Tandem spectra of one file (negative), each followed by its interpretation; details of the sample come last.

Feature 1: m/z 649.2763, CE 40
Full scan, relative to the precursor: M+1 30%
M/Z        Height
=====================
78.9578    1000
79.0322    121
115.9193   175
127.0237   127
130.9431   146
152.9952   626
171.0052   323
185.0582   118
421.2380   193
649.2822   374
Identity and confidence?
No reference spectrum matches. Tentative formulas, best first: C26H51O14P2-, score 0.38; C33H47O9P2-, score 0.09. It comes off at 9.6 min.

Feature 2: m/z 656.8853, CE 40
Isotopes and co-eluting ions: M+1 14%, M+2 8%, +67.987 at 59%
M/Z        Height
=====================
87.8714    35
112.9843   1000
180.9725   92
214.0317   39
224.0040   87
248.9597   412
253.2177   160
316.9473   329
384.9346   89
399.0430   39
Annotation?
Likely inorganic or metal-containing ion. Estimated probability 0.80. It comes off at 9.6 min.

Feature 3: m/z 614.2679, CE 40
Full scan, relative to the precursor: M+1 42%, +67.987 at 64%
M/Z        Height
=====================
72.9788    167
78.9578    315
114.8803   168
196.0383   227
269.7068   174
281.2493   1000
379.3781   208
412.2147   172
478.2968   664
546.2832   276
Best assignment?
Ion formula probably C27H46NNaO11P-. This ion alone may not settle the call. It comes off at 9.6 min.

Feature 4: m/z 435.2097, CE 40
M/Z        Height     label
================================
78.9579    132        O3P-
110.9837   45         CH4O4P-
152.9945   66         C3H6O5P-
167.0872   87         C13H11-
185.0219   64
253.2176   70         C16H29O2-
267.2329   1000       C17H31O2-
338.8361   57
What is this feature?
Ion formula probably C20H36O8P-. This ion alone may not settle the call. Estimated probability 0.65. The spectrum may be mixed. It comes off at 9.6 min.

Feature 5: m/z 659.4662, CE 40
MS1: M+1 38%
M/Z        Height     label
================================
61.0644    26
78.9579    70         O3P-
110.9841   86         CH4O4P-
253.1862   38
253.2170   1000       C16H29O2-
254.2233   31
255.2325   393        C16H31O2-
355.2093   23
654.5984   26
659.4683   193        precursor
Annotation?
C36H68O8P-; most likely C36H69O8P as [M-H]-. No structure assigned. Likely class: Glycerophospholipids. Estimated probability 0.99. It comes off at 9.6 min.
Structure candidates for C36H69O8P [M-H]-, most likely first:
  CCCCC=CCCCCCCCCCC(=O)OC(COC(=O)CCCCCCCCCCCCCCC)COP(=O)(O)OC: 29%
  not listed: 71%

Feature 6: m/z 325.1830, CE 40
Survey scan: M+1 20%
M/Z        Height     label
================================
63.9752    47
124.1347   51
183.0124   273        C8H7O3S-
184.0203   80
200.2182   60
325.1841   1000       precursor
Best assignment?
C18H29O3S-; most likely C18H30O3S as [M-H]-. No structure assigned. Likely class: Benzene and substituted derivatives. A better scan would help confirm this. Estimated probability 0.93. It comes off at 9.6 min.
Structure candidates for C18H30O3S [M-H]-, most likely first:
  4-dodecan-3-ylbenzenesulfonic acid, CCCCCCCCCC(CC)c1ccc(S(=O)(=O)O)cc1: 16%
  4-dodecan-6-ylbenzenesulfonic acid, CCCCCCC(CCCCC)c1ccc(S(=O)(=O)O)cc1: 11%
  4-dodecan-2-ylbenzenesulfonic acid, CCCCCCCCCCC(C)c1ccc(S(=O)(=O)O)cc1: 6%
  Dodecylbenzenesulfonic acid, CCCCCCCCCCCCc1ccc(S(=O)(=O)O)cc1: 5%
  not listed: 62%

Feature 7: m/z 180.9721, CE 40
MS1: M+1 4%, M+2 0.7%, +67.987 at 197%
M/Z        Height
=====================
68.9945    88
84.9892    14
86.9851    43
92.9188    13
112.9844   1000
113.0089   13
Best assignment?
Likely inorganic or metal-containing ion. Estimated probability 0.80. It comes off at 9.6 min.

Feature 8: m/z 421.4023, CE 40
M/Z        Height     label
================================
78.9578    103
110.9840   75
152.9948   26
167.0104   89
185.0208   23
218.8406   11
253.2173   1000       C16H29O2-
254.2205   51
Identity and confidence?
C28H53O2-; most likely C28H54O2 as [M-H]-. No structure assigned. Likely class: Fatty Acyls. Estimated probability 0.77. The spectrum may be mixed. It comes off at 9.6 min.
Structure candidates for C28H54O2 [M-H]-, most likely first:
  dodecyl hexadec-11-enoate, CCCCC=CCCCCCCCCCC(=O)OCCCCCCCCCCCC: 30%
  not listed: 70%

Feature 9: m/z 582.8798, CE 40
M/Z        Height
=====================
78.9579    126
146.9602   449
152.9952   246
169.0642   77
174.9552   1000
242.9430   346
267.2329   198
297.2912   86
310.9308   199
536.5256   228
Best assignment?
Likely inorganic or metal-containing ion. Estimated probability 0.80. The spectrum may be mixed. It comes off at 9.6 min.

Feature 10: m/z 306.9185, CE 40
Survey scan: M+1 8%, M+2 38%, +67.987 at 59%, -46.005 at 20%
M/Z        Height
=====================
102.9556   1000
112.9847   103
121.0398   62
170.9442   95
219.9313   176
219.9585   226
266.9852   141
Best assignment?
Likely inorganic or metal-containing ion. Estimated probability 0.80. It comes off at 9.6 min.

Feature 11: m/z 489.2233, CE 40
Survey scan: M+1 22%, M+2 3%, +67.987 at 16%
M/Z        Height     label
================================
78.9578    120        O3P-
110.9840   70
152.9948   54
167.0104   94
185.0209   25
253.2170   1000       C16H29O2-
254.2205   24
421.2358   604
422.2372   19
489.2195   23         precursor
What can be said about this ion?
C21H39NaO9P-; most likely C20H39O7P as [M-H+HCOONa]-. No structure assigned. This ion alone may not settle the call. Estimated probability 0.87. It comes off at 9.6 min.

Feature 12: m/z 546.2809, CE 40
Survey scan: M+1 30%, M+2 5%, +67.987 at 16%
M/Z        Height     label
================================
50.9899    26
78.9578    193        O3P-
148.0566   29
152.9947   111
196.0369   114
267.2336   57         C17H31O2-
281.2482   1000       C18H33O2-
406.9226   30
478.2931   697
546.2817   64         precursor
Identity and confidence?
Tentatively the lipid LPE 18:1 (C23H46NO7P, [M-H+HCOONa]-). This ion alone may not settle the call. Estimated probability 0.52. It comes off at 9.6 min.

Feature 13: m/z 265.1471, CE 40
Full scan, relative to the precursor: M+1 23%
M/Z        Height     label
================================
59.9421    52
96.9588    948        HO4S-
112.9844   79
178.9911   96
204.9906   61
216.9883   133
244.9844   154
265.1477   1000       precursor
Annotation?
Likely Dodecyl sulfate, CCCCCCCCCCCCOS(=O)(=O)O or a close isomer (C12H26O4S, [M-H]-). Likely class: Organic sulfuric acids and derivatives. Estimated probability 0.89. It comes off at 9.6 min.
Structure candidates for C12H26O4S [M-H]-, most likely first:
  Dodecyl sulfate, CCCCCCCCCCCCOS(=O)(=O)O: 89%
  not listed: 11%

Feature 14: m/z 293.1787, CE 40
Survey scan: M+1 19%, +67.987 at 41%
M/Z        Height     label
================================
89.0229    106        C3H5O3-
96.9588    889        HO4S-
131.9122   84
221.1545   113
224.0607   92
236.1050   122
252.9890   168
272.9982   108
288.7564   85
293.1790   1000       precursor
Identity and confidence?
[M-H]- of C14H30O4S; a weak lead is Myristyl sulfate, CCCCCCCCCCCCCCOS(=O)(=O)O or something close to it. Likely class: Organic sulfuric acids and derivatives. A better scan would help confirm this. Estimated probability 0.54. It comes off at 9.6 min.
Structure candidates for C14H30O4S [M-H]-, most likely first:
  Myristyl sulfate, CCCCCCCCCCCCCCOS(=O)(=O)O: 54%
  sodium-tetradecyl-sulfate, CCCCC(CC)CCC(CC(C)C)OS(=O)(=O)O: 21%
  not listed: 25%

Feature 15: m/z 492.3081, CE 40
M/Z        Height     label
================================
78.9577    332        O3P-
152.9945   330        C3H6O5P-
224.8393   111
224.8619   170
227.2010   223        C14H27O2-
253.2157   139        C16H29O2-
267.2327   1000       C17H31O2-
281.2484   449        C18H33O2-
295.2637   143        C19H35O2-
424.2487   199        C19H39NO7P- (C5H8 lost)
What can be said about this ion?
Tentatively the lipid LPE 19:1 (C24H48NO7P, [M-H]-). Estimated probability 0.62. The spectrum may be mixed. It comes off at 9.6 min.

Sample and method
Species: Edwardsiella tarda
Mass spectrometer: Agilent 6470A
Sample metadata: material: Bacterial cells; medium: M9 minimal medium; strain: ATCC 15947; time: 5 h; treatment: exogenous L-arginine; sample source: Wild-type
Study: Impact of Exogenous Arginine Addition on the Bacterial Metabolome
